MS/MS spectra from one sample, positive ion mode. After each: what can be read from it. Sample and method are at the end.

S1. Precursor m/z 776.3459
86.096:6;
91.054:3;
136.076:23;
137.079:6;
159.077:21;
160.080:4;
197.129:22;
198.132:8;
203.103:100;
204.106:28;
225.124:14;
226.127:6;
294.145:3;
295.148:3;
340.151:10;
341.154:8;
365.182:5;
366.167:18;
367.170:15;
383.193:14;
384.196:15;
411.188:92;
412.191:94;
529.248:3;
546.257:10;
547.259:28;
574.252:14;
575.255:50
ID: Ion C35H50N7O13+, likely [M+H]+ of C35H49N7O13; structure open. Observed at 4.6 min.
Peak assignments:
- 86.096: C5H12N+
- 136.076: C8H10NO+
- 159.077: C6H11N2O3+
- 197.129: C10H17N2O2+
- 225.124: C11H17N2O3+
- 341.154: C24H21O2+
- 365.182: C17H25N4O5+
- 367.170: C26H23O2+
- 384.196: C26H26NO2+
- 411.188: C18H27N4O7+
- 575.255: C24H39N4O12+

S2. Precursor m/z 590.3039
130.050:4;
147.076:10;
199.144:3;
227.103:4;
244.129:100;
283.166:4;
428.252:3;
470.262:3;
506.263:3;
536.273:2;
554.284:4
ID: Ion C25H44N5O11+, likely [M+H]+ of C25H43N5O11; structure open. Observed at 4.4 min.
Peak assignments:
- 147.076: C5H11N2O3+
- 244.129: C10H18N3O4+
- 283.166: C14H23N2O4+

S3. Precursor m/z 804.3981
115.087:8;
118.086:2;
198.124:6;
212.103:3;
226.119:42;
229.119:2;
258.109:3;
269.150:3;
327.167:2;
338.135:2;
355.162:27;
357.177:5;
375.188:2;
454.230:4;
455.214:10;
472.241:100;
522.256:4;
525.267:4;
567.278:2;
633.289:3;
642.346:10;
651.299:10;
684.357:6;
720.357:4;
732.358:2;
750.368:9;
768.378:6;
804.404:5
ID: Losses from the precursor: C6H10O5 to 642.346. Fragments with one fitting formula: 115.087 C5H11N2O+. Observed at 4.2 min.

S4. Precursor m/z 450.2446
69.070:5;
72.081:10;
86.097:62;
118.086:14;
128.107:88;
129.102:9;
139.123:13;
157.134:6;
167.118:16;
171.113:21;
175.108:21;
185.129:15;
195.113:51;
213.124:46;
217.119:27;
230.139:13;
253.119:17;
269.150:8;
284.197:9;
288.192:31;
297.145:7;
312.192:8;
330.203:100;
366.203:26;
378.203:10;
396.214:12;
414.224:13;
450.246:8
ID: Losses from the precursor: 2 H2O to 414.224, 3 H2O to 396.214, C6H10O5 to 288.192. Fragments with one fitting formula: 171.113 C8H15N2O2+, 167.118 C9H15N2O+, 157.134 C8H17N2O+, 139.123 C8H15N2+, 129.102 C6H13N2O+, 128.107 C7H14NO+, 118.086 C5H12NO2+, 86.097 C5H12N+, 72.081 C4H10N+, 69.070 C5H9+. Often a marker: 86.097 (leucine or isoleucine immonium); isomers are possible. Formula candidates: C19H36N3O9+, score 0.48. Observed at 4.4 min.

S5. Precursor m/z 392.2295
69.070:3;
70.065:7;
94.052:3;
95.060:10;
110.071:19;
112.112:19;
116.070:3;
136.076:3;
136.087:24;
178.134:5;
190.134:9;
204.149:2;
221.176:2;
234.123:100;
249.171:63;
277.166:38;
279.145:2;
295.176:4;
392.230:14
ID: Formula candidates: C19H30N5O4+, score 0.50. The first would be C19H29N5O4 as [M+H]+. Assuming C19H30N5O4+: fragment formulas: 295.176 C14H23N4O3+, 277.166 C14H21N4O2+, 249.171 C13H21N4O+, 234.123 C12H16N3O2+, 190.134 C11H16N3+, 178.134 C10H16N3+, 136.087 C7H10N3+, 112.112 C7H14N+, 110.071 C5H8N3+, 95.060 C5H7N2+, 70.065 C4H8N+. Observed at 4.5 min.

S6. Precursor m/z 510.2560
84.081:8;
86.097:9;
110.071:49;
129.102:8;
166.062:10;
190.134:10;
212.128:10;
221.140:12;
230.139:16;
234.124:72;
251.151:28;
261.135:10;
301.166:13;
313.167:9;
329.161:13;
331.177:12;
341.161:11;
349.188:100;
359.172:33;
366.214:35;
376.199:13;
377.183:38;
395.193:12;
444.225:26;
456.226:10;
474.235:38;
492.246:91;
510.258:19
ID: Ion formula probably C23H36N5O8+. This ion alone may not settle the call. Observed at 4.3 min.
Peak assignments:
- 84.081: C5H10N+
- 86.097: C5H12N+
- 110.071: C5H8N3+
- 129.102: C6H13N2O+
- 166.062: C7H8N3O2+
- 190.134: C11H16N3+
- 212.128: C11H18NO3+
- 221.140: C11H17N4O+
- 234.124: C12H16N3O2+
- 251.151: C12H19N4O2+
- 261.135: C13H17N4O2+
- 301.166: C16H21N4O2+
- 329.161: C17H21N4O3+
- 331.177: C17H23N4O3+
- 341.161: C20H23NO4+•
- 349.188: C17H25N4O4+
- 359.172: C18H23N4O4+
- 366.214: C17H28N5O4+
- 377.183: C18H25N4O5+
- 395.193: C18H27N4O6+
- 444.225: C22H30N5O5+
- 474.235: C23H32N5O6+
- 492.246: C23H34N5O7+
- 510.258: C23H36N5O8+ (precursor)

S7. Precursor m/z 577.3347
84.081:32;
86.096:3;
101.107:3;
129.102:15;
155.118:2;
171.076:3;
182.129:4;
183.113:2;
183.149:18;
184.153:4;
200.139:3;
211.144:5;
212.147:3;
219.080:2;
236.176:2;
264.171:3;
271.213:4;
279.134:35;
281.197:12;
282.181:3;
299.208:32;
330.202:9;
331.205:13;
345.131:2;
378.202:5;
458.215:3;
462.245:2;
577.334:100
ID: Fragments with one fitting formula: 171.076 C7H11N2O3+, 155.118 C8H15N2O+, 129.102 C6H13N2O+, 101.107 C5H13N2+, 86.096 C5H12N+, 84.081 C5H10N+. Often a marker: 84.081 (lysine or pipecolate immonium); isomers are possible. Formula candidates: C28H45N6O7+, score 0.35. Observed at 4.3 min.

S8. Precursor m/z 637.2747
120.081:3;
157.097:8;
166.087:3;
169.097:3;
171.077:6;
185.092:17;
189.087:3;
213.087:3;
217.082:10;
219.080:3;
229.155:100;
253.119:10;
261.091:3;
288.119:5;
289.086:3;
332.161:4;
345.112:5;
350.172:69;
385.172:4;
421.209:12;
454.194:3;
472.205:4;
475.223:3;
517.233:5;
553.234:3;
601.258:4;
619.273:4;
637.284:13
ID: Fragments with one fitting formula: 171.077 C7H11N2O3+, 157.097 C7H13N2O2+. Observed at 4.2 min.

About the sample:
Mass spectrometer: Orbitrap Fusion Lumos
Preparation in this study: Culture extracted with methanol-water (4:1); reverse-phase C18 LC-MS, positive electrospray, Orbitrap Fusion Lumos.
Run details: run type: medium control; material: culture; method: C18 reverse phase, positive ESI, Orbitrap Fusion Lumos; extract: methanol-water (4:1); treatment: cholic acid and deoxycholic acid without GR-7
Dataset: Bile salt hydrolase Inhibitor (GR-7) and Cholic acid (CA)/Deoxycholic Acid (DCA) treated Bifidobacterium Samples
